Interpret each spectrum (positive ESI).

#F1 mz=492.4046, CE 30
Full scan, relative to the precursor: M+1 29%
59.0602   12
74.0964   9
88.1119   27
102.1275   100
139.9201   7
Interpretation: Best ion formula, uncertain: C30H54NO4+. Observed at 18.4 min.

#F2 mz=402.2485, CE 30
87.0638   19
88.1117   100 <C5H14N+>
101.0864   18
102.1277   41 <C6H16N+>
109.0403   22
174.9564   20
Interpretation: Best ion formula, uncertain: C20H36NO7+. This ion alone may not settle the call. The spectrum may be mixed. Observed at 18.4 min.

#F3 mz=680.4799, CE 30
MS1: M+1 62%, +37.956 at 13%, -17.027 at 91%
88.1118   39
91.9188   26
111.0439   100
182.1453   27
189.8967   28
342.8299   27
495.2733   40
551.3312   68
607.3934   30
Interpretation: Best ion formula, uncertain: C42H67NO4P+. A better scan would help confirm this. Observed at 18.4 min.

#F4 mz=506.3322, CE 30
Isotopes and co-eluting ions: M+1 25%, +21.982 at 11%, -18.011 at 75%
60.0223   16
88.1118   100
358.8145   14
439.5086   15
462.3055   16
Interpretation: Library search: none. Tentative formulas, best first: C25H48NO9+ (54% of fragment height). By mass alone: 88.1118 C5H14N+. Observed at 18.4 min.

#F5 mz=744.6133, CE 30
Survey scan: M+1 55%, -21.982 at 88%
79.0543   11 <C6H7+>
81.0700   18 <C6H9+>
85.0648   36 <C5H9O+>
91.0544   17 <C7H7+>
93.0698   16 <C7H9+>
95.0485   8 <C6H7O+>
95.0856   25 <C7H11+>
105.0700   17 <C8H9+>
107.0846   12 <C8H11+>
109.1014   12 <C8H13+>
113.0596   9 <C6H9O2+>
117.0702   27 <C9H9+>
119.0853   23 <C9H11+>
121.1014   12 <C9H13+>
129.0700   12 <C10H9+>
131.0857   28 <C10H11+>
135.1176   13
145.1015   25 <C11H13+>
147.1175   12
157.1020   10
159.1018   36 <C8H15O3+>
159.1173   22 <C12H15+>
161.1326   12 <C12H17+>
173.1328   19 <C13H17+>
184.0738   9
187.1483   10 <C14H19+>
201.1638   45 <C15H21+>
267.2112   12
285.2225   12
341.3047   24 <C21H41O3+>
425.3620   100 <C26H49O4+>
443.3173   29
443.3969   8
478.5696   8
603.5430   10
625.5146   15
Interpretation: Best ion formula, uncertain: C46H82NO6+. Observed at 18.5 min.

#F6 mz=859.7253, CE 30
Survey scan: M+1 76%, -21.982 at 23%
184.0731   100 <C5H15NO4P+>
Interpretation: Tentatively the lipid SM 44:1;O3 (C49H99N2O7P, [M+H]+). Observed at 18.5 min.

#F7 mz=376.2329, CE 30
60.0809   29 <C3H10N+>
71.9358   29
88.1119   100 <C5H14N+>
113.0590   31 <C6H9O2+>
305.8945   31
Interpretation: Best ion formula, uncertain: C18H34NO7+. The spectrum may be mixed. Observed at 18.5 min.

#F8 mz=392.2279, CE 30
57.0698   12 <C4H9+>
71.0854   12 <C5H11+>
88.1120   11 <C5H14N+>
149.0230   100 <C8H5O3+>
150.0266   39
167.0340   9 <C8H7O4+>
168.0368   5
Interpretation: Best ion formula, uncertain: C18H34NO8+. This ion alone may not settle the call. The spectrum may be mixed. Observed at 18.5 min.

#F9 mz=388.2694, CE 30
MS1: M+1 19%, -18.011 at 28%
88.1119   100 <C5H14N+>
102.1272   17 <C6H16N+>
120.9799   12
123.0804   11 <C8H11O+>
Interpretation: Best ion formula, uncertain: C20H38NO6+. A better scan would help confirm this. Observed at 18.5 min.

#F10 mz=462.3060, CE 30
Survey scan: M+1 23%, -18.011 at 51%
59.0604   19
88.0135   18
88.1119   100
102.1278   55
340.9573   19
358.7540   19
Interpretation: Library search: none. Formula: undetermined. By mass alone: 102.1278 C6H16N+, 88.1119 C5H14N+, 59.0604 C2H7N2+. Observed at 18.5 min.

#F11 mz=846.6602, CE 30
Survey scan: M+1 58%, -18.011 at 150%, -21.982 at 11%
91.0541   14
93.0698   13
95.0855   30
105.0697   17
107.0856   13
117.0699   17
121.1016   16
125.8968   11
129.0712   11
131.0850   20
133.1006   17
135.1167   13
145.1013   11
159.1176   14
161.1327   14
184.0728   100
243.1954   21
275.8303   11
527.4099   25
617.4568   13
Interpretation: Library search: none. Formula: undetermined. By mass alone: 145.1013 C11H13+, 135.1167 C10H15+, 133.1006 C10H13+, 131.0850 C10H11+, 117.0699 C9H9+, 107.0856 C8H11+, 105.0697 C8H9+, 95.0855 C7H11+, 93.0698 C7H9+, 91.0541 C7H7+. Observed at 18.5 min.

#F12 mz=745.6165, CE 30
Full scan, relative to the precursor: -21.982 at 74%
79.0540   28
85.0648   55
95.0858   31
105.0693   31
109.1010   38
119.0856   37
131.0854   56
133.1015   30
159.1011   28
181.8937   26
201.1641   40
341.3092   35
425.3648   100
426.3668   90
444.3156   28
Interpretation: Best ion formula, uncertain: C46H82NO6+. What was isolated is the M+1 isotope of that ion. Observed at 18.5 min.

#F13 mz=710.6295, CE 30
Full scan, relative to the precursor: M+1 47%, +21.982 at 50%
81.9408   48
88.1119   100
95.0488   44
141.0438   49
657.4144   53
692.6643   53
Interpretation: Best ion formula, uncertain: C43H84NO6+. A better scan would help confirm this. Much of the strong signal is not assigned to this ion. Observed at 18.5 min.

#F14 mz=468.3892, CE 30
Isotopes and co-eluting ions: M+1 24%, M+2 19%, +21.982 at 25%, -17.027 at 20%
88.1119   51
89.0596   100
133.0861   69
256.8423   23
283.1750   48 <C12H27O7+ (C12H27N lost)>
288.7128   26
Interpretation: Best ion formula, uncertain: C24H54NO7+. Class: Organooxygen compounds. Observed at 18.5 min.

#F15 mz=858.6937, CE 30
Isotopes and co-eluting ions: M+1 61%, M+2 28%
184.0731   100 <C5H15NO4P+>
Interpretation: Likely the lipid PC 41:1 (C49H96NO8P, [M+H]+). Observed at 18.5 min.

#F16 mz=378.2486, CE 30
57.0333   88 <C3H5O+>
88.1121   95 <C5H14N+>
182.0117   100
215.0687   81
Interpretation: Best ion formula, uncertain: C18H36NO7+. A better scan would help confirm this. The spectrum may be mixed. Observed at 18.5 min.

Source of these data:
Source: Caenorhabditis elegans
MS platform: Thermo Orbitrap ID-X Tribrid
This injection: genotype: wild type; material: whole worms (day 1 adults); medium: NGM plates with OP50, 51 mM NaCl; method: positive mode lipidomics, C18; time: day 1 adult; chromatography: Reversed phase; Thermo Accucore Vanquish C18+ UHPLC (100 x 2.1mm, 1.5um)
Data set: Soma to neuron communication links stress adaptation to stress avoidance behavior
